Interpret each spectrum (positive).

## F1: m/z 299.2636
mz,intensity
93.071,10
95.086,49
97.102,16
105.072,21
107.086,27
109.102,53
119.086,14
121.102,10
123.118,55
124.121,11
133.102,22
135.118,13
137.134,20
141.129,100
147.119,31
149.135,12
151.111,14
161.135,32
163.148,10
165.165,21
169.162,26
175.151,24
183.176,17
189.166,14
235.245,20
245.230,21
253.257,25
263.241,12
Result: Precursor loses 2 H2O to 263.241, CH2O2 to 253.257. Low-mass fragments fit 97.102 C7H13+, 93.071 C7H9+. Observed at 10.8 min.

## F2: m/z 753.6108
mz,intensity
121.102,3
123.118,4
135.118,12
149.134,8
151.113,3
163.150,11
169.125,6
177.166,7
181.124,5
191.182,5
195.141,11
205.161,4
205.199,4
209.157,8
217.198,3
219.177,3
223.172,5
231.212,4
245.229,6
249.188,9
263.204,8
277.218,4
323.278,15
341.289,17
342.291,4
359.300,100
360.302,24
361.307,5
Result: Ion formula C48H81O6+; adduct and structure open. Much of the strong signal is not assigned to this ion. Observed at 10.1 min.

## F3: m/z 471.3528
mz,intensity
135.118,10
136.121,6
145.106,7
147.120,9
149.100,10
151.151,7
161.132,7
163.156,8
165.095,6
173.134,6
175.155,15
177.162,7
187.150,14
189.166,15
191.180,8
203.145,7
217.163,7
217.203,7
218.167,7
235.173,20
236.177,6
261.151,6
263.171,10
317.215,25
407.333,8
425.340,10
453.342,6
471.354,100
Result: Precursor loses H2O to 453.342. Low-mass fragments fit 163.156 C6H19N4O+, 135.118 C10H15+. Observed at 10.0 min.

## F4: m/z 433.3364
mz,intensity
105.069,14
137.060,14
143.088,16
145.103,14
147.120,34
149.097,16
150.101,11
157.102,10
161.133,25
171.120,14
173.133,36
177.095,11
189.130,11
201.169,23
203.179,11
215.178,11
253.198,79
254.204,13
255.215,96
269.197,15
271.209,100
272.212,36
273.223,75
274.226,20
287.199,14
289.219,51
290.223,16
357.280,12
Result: Ion C27H45O4+, likely [M+H]+ of C27H44O4; structure open. A better scan would help confirm this. Confidence 0.87. Observed at 10.0 min.
Peak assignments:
- 357.280 = C24H37O2+ (C3H8O2 lost)
- 289.219 = C19H29O2+
- 287.199 = C19H27O2+
- 273.223 = C19H29O+
- 271.209 = C19H27O+
- 215.178 = C16H23+
- 203.179 = C15H23+
- 173.133 = C13H17+
- 161.133 = C12H17+
- 157.102 = C12H13+
- 149.097 = C10H13O+
- 145.103 = C11H13+
- 143.088 = C11H11+
- 137.060 = C8H9O2+
- 105.069 = C8H9+

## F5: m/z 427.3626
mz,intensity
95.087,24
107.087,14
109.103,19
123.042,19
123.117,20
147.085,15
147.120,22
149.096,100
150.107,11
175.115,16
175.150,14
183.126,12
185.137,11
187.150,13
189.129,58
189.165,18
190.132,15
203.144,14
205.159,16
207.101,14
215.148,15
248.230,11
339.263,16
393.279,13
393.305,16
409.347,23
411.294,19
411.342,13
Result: Low-mass fragments fit 109.103 C8H13+, 107.087 C8H11+, 95.087 C7H11+. Observed at 9.6 min.

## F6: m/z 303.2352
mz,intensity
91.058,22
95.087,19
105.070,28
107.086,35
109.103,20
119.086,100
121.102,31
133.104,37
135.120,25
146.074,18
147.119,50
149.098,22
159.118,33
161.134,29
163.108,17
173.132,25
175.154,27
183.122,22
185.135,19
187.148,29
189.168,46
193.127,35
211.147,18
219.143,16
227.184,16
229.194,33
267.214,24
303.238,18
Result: Formula candidates: C17H35O2S+, score 0.66. The first would be C17H34O2S as [M+H]+. Assuming C17H35O2S+: fragments: 267.214 C17H31S+, 227.184 C14H27S+, 219.143 C11H23O2S+, 193.127 C9H21O2S+, 189.168 C11H25S+, 185.135 C11H21S+, 175.154 C10H23S+, 161.134 C12H17+, 149.098 C7H17OS+, 147.119 C8H19S+, 133.104 C7H17S+, 121.102 C9H13+, 119.086 C9H11+, 109.103 C8H13+, 107.086 C8H11+, 105.070 C8H9+, 95.087 C7H11+, 91.058 C4H11S+. Precursor loses 2 H2O to 267.214. Observed at 9.4 min.

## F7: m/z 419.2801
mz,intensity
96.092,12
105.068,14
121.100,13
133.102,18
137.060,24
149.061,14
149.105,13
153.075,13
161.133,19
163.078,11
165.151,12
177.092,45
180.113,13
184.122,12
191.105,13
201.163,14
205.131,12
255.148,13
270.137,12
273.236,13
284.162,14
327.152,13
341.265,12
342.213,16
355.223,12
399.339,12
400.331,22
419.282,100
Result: Tentative composition C25H39O5+. Observed at 9.7 min.

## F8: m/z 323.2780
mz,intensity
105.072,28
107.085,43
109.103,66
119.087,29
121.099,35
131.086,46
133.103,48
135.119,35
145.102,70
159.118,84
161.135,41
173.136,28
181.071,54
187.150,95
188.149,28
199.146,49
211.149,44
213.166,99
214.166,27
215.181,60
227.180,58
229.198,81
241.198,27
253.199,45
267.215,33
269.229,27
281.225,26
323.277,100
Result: Precursor loses C4H8 to 267.215. Low-mass fragments fit 135.119 C10H15+. Observed at 10.1 min.

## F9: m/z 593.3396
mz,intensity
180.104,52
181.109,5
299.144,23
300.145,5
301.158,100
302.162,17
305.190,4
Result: Ion formula C33H45N4O6+; adduct and structure open. Class: Tetrapyrroles and derivatives. A better scan would help confirm this. Confidence 0.92. Observed at 9.7 min.
Peak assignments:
- 299.144 = C22H19O+
- 180.104 = C10H14NO2+

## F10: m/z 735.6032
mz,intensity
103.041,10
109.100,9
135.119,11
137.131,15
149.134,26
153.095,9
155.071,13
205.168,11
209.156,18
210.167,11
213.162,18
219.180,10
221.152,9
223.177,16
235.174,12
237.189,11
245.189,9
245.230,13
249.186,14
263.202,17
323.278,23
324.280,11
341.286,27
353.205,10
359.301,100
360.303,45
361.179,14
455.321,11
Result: Low-mass fragments fit 149.134 C11H17+, 135.119 C10H15+. Observed at 10.2 min.

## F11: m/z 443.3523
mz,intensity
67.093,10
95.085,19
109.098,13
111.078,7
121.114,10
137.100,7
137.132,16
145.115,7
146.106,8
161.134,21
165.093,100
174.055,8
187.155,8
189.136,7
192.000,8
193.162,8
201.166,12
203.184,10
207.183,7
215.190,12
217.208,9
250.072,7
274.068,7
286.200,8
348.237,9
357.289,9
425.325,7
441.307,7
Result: Tentative composition C29H47O3+. Confidence 0.80. Observed at 11.1 min.
Peak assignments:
- 201.166 = C15H21+
- 165.093 = C10H13O2+
- 161.134 = C12H17+
- 137.132 = C10H17+
- 95.085 = C7H11+

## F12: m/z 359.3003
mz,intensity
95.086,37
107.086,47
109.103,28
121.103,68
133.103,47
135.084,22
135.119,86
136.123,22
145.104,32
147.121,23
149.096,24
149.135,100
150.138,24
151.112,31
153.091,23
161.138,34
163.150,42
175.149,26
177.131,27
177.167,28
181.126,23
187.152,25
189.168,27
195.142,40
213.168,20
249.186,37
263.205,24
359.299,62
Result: Low-mass fragments fit 135.119 C10H15+, 121.103 C9H13+, 109.103 C8H13+. Observed at 9.9 min.

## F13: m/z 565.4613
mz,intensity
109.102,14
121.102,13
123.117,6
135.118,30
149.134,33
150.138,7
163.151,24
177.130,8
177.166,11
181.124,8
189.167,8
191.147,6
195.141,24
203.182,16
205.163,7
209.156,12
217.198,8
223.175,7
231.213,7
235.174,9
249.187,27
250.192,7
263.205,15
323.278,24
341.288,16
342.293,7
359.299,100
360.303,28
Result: Low-mass fragments fit 149.134 C11H17+, 135.118 C10H15+, 121.102 C9H13+. Observed at 10.2 min.

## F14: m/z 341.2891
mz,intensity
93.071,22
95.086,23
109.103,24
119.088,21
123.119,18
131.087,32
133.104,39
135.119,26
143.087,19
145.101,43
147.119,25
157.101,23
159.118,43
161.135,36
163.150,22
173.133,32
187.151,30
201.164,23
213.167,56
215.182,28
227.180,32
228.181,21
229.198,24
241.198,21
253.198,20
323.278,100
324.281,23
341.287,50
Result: Precursor loses H2O to 323.278. Low-mass fragments fit 163.150 C12H19+, 123.119 C9H15+, 109.103 C8H13+, 93.071 C7H9+. Observed at 10.1 min.

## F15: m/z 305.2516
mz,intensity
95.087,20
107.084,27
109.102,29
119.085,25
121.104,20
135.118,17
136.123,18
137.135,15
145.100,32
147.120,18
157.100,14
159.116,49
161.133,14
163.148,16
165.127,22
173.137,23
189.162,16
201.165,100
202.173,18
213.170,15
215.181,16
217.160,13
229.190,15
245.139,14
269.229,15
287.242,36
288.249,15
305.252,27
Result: Precursor loses H2O to 287.242, 2 H2O to 269.229. Low-mass fragments fit 135.118 C10H15+, 95.087 C7H11+. Observed at 10.8 min.

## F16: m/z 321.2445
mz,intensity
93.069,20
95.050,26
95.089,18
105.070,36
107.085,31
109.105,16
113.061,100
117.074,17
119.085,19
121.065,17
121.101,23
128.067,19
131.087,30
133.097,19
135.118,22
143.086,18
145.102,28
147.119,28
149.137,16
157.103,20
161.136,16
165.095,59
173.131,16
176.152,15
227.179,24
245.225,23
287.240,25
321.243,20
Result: Tentative composition C20H33O3+. Confidence 0.50. Observed at 10.7 min.
Peak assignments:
- 321.243 = C20H33O3+ (precursor)
- 245.225 = C18H29+ (C2H4O3 lost)
- 227.179 = C17H23+ (C3H10O3 lost)
- 173.131 = C13H17+
- 157.103 = C12H13+
- 147.119 = C11H15+
- 145.102 = C11H13+
- 143.086 = C11H11+
- 135.118 = C10H15+
- 131.087 = C10H11+
- 121.101 = C9H13+
- 121.065 = C8H9O+
- 119.085 = C9H11+
- 113.061 = C6H9O2+
- 107.085 = C8H11+
- 105.070 = C8H9+
- 95.050 = C6H7O+
- 93.069 = C7H9+

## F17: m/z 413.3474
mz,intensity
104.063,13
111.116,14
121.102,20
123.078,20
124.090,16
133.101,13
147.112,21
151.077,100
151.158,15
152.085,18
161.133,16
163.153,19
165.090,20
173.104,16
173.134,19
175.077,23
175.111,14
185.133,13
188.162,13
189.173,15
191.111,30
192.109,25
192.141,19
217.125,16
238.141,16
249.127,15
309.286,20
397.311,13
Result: Low-mass fragments fit 121.102 C9H13+, 111.116 C8H15+. Observed at 10.3 min.

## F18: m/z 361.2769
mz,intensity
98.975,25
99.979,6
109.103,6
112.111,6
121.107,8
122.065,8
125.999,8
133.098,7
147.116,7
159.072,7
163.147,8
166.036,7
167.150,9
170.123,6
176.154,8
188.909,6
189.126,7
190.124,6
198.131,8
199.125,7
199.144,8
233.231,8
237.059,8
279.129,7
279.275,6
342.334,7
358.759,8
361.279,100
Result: Low-mass fragments fit 112.111 C7H14N+, 109.103 C8H13+. Observed at 11.0 min.

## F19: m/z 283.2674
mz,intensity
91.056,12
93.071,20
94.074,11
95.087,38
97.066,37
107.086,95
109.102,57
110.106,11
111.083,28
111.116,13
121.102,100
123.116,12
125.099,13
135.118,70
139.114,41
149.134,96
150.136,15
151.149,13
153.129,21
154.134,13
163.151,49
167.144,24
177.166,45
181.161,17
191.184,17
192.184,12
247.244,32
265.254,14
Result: Low-mass fragments fit 151.149 C11H19+, 139.114 C9H15O+, 109.102 C8H13+, 95.087 C7H11+. Observed at 10.5 min.

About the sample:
Source: Homo sapiens
Instrument: maXis
Study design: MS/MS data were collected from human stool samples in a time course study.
Method: maXis instrument, MS/MS
Material: stool
Title: Human Stool Study from Human Stool
